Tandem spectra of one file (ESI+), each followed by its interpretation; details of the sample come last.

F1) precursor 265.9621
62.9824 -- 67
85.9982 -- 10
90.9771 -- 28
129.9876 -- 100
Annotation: Likely inorganic or metal-containing ion. (p = 0.80). RT 795 s.

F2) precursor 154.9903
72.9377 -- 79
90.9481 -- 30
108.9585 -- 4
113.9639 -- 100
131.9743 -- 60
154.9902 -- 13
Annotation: Likely inorganic or metal-containing ion. (p = 0.80). RT 839 s.

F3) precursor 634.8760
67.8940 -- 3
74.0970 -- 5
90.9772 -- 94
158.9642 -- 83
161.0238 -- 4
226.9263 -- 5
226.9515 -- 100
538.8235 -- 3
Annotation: Likely inorganic or metal-containing ion. (p = 0.80). RT 820 s.

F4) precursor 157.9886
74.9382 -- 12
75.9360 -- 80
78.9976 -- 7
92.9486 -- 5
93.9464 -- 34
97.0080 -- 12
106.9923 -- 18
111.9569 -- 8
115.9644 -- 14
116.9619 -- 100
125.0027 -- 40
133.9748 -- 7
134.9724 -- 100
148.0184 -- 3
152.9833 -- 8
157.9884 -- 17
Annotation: Likely inorganic or metal-containing ion. (p = 0.80). RT 839 s.

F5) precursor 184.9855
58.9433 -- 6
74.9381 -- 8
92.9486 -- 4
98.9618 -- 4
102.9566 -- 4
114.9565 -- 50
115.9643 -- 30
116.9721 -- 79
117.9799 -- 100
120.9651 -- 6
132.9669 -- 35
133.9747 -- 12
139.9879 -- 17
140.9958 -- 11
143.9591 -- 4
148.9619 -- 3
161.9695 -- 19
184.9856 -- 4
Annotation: Likely inorganic or metal-containing ion. (p = 0.80). RT 838 s.

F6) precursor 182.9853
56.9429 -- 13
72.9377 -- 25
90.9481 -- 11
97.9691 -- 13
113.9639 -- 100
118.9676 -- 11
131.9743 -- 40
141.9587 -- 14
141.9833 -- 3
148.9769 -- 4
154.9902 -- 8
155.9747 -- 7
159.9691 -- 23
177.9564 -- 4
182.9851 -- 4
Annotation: Likely inorganic or metal-containing ion. (p = 0.80). RT 839 s.

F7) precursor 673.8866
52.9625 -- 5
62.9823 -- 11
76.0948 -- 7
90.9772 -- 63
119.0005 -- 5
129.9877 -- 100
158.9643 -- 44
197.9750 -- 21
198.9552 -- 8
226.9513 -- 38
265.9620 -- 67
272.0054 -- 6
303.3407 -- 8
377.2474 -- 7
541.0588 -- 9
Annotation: Likely inorganic or metal-containing ion. (p = 0.80). RT 827 s.

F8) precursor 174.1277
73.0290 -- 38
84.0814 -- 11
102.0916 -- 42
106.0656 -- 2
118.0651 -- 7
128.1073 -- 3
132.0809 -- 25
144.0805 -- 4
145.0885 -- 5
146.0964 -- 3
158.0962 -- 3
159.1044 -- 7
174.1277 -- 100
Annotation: Ion formula C12H16N+; adduct and structure open. RT 835 s.

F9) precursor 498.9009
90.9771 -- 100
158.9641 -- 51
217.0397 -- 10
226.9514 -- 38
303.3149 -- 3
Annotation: Reads as salt cluster ion (C7H3O10F6Na6+). (p = 0.96). RT 829 s.

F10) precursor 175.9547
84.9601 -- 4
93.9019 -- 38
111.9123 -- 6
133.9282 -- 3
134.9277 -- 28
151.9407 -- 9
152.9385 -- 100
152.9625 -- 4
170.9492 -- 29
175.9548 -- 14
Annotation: Likely inorganic or metal-containing ion. (p = 0.80). RT 838 s.

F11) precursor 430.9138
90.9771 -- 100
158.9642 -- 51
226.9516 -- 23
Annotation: Reads as salt cluster ion (C6H6O12Na7+). (p = 0.84). RT 821 s.

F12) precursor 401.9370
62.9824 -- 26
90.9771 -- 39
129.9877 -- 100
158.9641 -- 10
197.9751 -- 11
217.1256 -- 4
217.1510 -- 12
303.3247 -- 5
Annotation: Likely inorganic or metal-containing ion. (p = 0.80). RT 835 s.

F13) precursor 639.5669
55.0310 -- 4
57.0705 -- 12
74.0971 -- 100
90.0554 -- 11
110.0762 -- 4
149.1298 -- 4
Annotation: Ranked ion formulas (unconfirmed): C38H75N2O5+, score 0.75. Top candidate: [M+H]+ of C38H74N2O5. If C38H75N2O5+: fragment formulas: 149.1298 C6H17N2O2+, 90.0554 C3H8NO2+, 74.0971 C4H12N+, 57.0705 C4H9+. RT 806 s.

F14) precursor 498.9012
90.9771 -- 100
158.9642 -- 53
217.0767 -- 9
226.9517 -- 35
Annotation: Reads as salt cluster ion (C7H3O10F6Na6+). (p = 0.96). RT 785 s.

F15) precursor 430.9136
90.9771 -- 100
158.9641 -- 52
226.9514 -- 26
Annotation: Reads as salt cluster ion (C6H6O12Na7+). (p = 0.84). RT 826 s.

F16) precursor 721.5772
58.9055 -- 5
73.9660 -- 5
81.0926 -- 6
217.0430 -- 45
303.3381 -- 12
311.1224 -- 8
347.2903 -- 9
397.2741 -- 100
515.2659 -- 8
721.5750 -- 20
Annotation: Ion formula probably C42H82NaO5S+. Another ion of the same compound would help confirm this. RT 807 s.

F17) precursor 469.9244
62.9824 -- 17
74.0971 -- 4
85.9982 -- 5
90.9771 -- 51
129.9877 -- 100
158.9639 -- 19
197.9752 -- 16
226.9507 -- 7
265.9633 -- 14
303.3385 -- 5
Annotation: Likely inorganic or metal-containing ion. (p = 0.80). RT 832 s.

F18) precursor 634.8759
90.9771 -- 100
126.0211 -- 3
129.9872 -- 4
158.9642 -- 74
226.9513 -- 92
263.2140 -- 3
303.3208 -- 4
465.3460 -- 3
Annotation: Likely inorganic or metal-containing ion. (p = 0.80). RT 799 s.

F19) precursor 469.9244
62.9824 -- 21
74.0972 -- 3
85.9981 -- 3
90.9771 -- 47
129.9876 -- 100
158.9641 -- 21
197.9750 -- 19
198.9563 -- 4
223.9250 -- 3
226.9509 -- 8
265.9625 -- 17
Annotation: Likely inorganic or metal-containing ion. (p = 0.80). RT 797 s.

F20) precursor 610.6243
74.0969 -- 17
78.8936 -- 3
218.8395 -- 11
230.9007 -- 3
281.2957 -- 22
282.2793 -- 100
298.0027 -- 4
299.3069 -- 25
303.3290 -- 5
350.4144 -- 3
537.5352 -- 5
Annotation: Ranked ion formulas (unconfirmed): C38H80N3O2+, score 0.74. Top candidate: [M+H]+ of C38H79N3O2. If C38H80N3O2+: fragment formulas: 537.5352 C34H69N2O2+, 299.3069 C18H39N2O+, 282.2793 C18H36NO+, 281.2957 C18H37N2+, 74.0969 C4H12N+. RT 831 s.

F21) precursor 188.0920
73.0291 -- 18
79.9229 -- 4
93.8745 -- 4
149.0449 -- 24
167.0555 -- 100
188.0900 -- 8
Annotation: Likely siloxane background ion. (p = 0.95). RT 811 s.

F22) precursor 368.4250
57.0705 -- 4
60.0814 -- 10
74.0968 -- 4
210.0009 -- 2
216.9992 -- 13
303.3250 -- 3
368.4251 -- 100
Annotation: Ion formula probably C25H54N+. (p = 0.61). RT 821 s.
Peaks:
  368.4251 C25H54N+ precursor
  74.0968 C4H12N+
  60.0814 C3H10N+
  57.0705 C4H9+
Ranked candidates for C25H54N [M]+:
  docosyl(trimethyl)azanium, CCCCCCCCCCCCCCCCCCCCCC[N+](C)(C)C 0.14
  none of these 0.86

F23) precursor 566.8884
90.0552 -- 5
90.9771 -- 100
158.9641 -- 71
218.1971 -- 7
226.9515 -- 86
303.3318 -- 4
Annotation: Likely inorganic or metal-containing ion. (p = 0.80). RT 813 s.

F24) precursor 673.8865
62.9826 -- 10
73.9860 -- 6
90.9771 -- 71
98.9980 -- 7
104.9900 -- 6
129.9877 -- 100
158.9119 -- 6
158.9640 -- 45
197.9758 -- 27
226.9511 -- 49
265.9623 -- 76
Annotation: Likely inorganic or metal-containing ion. (p = 0.80). RT 795 s.

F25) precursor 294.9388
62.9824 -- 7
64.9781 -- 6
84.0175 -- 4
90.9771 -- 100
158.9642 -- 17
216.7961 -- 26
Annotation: Likely inorganic or metal-containing ion. (p = 0.80). RT 825 s.

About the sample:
Source given for the study: environmental samples
Instrument: Q Exactive HF
Preparation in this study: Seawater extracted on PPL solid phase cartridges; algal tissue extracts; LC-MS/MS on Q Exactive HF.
Run details: setting: kelp forest site 1; extract: PPL solid phase extraction; water position: Mid_water; material: seawater dissolved organic matter
Study: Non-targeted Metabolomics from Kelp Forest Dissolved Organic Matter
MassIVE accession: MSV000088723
